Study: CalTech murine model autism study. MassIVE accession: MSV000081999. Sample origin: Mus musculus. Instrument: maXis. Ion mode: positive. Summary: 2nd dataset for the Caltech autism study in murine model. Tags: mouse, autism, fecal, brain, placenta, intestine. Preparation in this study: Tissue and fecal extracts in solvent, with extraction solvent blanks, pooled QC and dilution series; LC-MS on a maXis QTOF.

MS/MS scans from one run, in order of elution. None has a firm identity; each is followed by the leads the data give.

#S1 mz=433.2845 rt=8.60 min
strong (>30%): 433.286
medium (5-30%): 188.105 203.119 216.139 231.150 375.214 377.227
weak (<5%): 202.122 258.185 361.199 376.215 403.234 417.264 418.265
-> Tentative composition C28H37N2O2+. This scan alone may not settle the call.

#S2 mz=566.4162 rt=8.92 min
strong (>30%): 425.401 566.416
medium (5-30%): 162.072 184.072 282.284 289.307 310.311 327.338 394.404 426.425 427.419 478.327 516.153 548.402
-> Tentative composition C29H61NO7P+. This scan alone may not settle the call.

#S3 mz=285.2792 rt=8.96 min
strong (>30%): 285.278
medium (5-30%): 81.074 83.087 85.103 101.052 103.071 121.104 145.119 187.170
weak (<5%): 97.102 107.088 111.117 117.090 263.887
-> Tentative composition C18H37O2+.

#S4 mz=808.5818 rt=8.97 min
strong (>30%): 146.982 [C2H5NaO4P+] 184.073 805.555 806.566 808.582 [precursor]
medium (5-30%): 86.097 [C5H12N+] 621.486 [C34H70O7P+ (C10H14NNaO lost)] 623.501 624.507 625.515 746.480 747.493 749.510 [C41H75NaO8P+ (C3H9N lost)] 804.551
-> Tentative composition C44H84NNaO8P+.

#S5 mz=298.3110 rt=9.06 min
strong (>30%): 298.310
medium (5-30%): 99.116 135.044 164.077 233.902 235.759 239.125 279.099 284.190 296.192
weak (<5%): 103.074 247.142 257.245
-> Tentative composition C19H40NO+. This scan alone may not settle the call.

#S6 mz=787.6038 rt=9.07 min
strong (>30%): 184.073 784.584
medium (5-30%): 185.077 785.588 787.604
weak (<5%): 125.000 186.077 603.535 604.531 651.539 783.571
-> The ion is C44H85NO8P+. The selected precursor is its M+1 isotope peak.

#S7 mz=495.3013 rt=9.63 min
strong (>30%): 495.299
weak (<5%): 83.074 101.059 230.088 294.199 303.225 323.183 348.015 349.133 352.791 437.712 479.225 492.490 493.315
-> Tentative composition C29H45NaO3P+. This ion alone may not settle the call.

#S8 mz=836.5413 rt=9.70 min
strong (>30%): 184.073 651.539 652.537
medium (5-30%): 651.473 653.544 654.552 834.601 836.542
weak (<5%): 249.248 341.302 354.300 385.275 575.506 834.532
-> Ion C46H79NO10P+, likely [M+H]+ of C46H78NO10P; structure open.

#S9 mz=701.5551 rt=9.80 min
strong (>30%): 184.074 [C5H15NO4P+]
medium (5-30%): 185.076 313.269 337.273 [C21H37O3+] 339.290 [C21H39O3+] 364.261 [C18H39NO4P+] 561.529 563.530 701.561 [precursor]
weak (<5%): 310.941 340.298 502.332 [C26H49NO6P+ (C13H29N lost)] 563.574 623.299
-> Ion C39H78N2O6P+, likely [M+H]+ of C39H77N2O6P; structure open.

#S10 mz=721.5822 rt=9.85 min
strong (>30%): 184.074 [C5H15NO4P+]
medium (5-30%): 185.076 577.515 718.563 721.585 [precursor]
weak (<5%): 124.998 186.079 293.244 578.514 683.230 719.524 719.556
-> Ion C39H82N2O7P+, likely [M+H]+ of C39H81N2O7P; structure open. This scan alone may not settle the call.

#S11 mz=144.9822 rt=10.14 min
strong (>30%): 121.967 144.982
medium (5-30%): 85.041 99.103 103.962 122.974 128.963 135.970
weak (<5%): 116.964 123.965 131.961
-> Reads as inorganic or metal-containing ion.

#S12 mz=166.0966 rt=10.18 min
strong (>30%): 124.087 [C6H10N3+ (C2H2O lost)] 166.097 [precursor]
medium (5-30%): 107.055 120.080 150.066 [C7H8N3O+ (CH4 lost)]
-> Tentative composition C8H12N3O+. This scan alone may not settle the call.

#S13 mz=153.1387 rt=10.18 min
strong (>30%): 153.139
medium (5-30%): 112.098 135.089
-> Tentative composition C9H17N2+. This scan alone may not settle the call.

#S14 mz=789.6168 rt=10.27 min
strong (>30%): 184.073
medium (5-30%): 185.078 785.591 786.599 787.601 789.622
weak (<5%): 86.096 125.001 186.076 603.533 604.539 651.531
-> A weak lead: PC 36:1, C44H86NO8P, [M+H]+. The selected precursor is its M+1 isotope peak.

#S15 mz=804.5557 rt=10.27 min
strong (>30%): 184.073 [C5H15NO4P+]
medium (5-30%): 125.000 [C2H6O4P+] 146.983 185.076 623.507
weak (<5%): 86.097 601.516 626.514 747.490 748.519 800.554 801.558 802.471 802.582
-> Ion C46H79NO8P+, likely [M+H]+ of C46H78NO8P; structure open. Likely class: Glycerophospholipids. This scan alone may not settle the call.

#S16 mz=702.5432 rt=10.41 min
strong (>30%): 184.074 [C5H15NO4P+] 339.288 364.262 [C18H39NO4P+] 561.524 [C37H69O3+ (C2H8NO4P lost)] 702.542 [precursor]
medium (5-30%): 266.283 279.269 [C19H35O+] 311.257 [C19H35O3+] 313.275 [C19H37O3+] 340.291 462.300 [C23H45NO6P+] 562.525
weak (<5%): 371.100 445.120
-> The ion is C39H77NO7P+. Likely class: Glycerophospholipids.

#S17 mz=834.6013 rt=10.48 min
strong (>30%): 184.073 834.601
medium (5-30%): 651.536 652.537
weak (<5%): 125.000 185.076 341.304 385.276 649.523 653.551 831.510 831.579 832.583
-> Tentative composition C46H86NNaO8P+. This ion alone may not settle the call.

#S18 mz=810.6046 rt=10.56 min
strong (>30%): 184.073 [C5H15NO4P+]
medium (5-30%): 808.580 810.604 [precursor]
weak (<5%): 86.097 125.000 146.983 185.077 341.303 625.512 627.531 628.544 749.508 806.567 807.568
-> Ion C46H85NO8P+, likely [M+H]+ of C46H84NO8P; structure open. This scan alone may not settle the call.

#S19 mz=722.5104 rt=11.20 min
strong (>30%): 184.073 [C9H12O4+•]
medium (5-30%): 359.259 [C23H35O3+] 542.496 [C36H64NO2+ (C5H9O5P lost)] 578.521 583.504 666.487 [C38H69NO6P+ (C3H4O lost)] 719.573 720.591 722.518 [precursor]
weak (<5%): 364.264 [C25H34NO+] 543.498 579.530 581.488 667.490
-> Tentative composition C41H73NO7P+. Likely class: Glycerophospholipids.

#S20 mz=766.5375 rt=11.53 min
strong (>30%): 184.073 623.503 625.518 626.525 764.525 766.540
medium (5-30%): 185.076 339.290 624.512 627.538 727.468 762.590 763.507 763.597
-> The ion is C43H77NO8P+.

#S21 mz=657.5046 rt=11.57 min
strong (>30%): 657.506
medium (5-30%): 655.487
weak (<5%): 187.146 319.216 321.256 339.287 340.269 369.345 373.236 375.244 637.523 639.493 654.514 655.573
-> Tentative composition C39H70NaO6+. This scan alone may not settle the call.

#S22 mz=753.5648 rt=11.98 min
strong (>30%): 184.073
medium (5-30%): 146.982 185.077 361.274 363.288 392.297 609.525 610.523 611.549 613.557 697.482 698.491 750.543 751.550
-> Tentative composition C43H79NO7P+. The selected precursor is its M+1 isotope peak.

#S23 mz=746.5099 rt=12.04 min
strong (>30%): 184.074 746.511 [precursor]
medium (5-30%): 164.007 [C6H5NaO4+•] 364.260 385.273 601.520 602.522 603.533 [C37H72NaO4+ (C4H2NO3P lost)] 604.536 605.545 609.522 [C39H70NaO3+ (C2H4NO4P lost)] 703.470 [C39H69NaO7P+ (C2H5N lost)] 743.540 744.565
-> Tentative composition C41H74NNaO7P+.

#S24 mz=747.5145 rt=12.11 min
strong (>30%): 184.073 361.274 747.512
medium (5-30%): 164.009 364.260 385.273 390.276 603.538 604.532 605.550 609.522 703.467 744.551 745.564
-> A weak lead: PE O-38:8, C43H72NO7P, [M+H]+. The selected precursor is its M+1 isotope peak.

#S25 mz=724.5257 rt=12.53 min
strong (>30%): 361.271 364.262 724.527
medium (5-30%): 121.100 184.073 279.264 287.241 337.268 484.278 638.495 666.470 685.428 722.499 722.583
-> Tentative composition C41H75NO7P+.

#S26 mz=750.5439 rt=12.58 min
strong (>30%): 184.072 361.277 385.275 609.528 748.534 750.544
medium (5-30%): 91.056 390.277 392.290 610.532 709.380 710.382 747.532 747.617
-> The ion is C43H77NO7P+.

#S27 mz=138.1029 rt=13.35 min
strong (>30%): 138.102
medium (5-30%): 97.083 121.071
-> Tentative composition C7H12N3+. This scan alone may not settle the call.

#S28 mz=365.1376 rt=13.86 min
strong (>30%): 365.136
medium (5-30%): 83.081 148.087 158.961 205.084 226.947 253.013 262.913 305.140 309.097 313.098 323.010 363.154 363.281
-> Fragments with one fitting formula: 148.087 C8H10N3+.

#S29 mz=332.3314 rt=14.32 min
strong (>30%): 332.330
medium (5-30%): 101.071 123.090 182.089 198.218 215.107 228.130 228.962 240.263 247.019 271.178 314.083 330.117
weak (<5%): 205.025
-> Tentative composition C23H42N+.
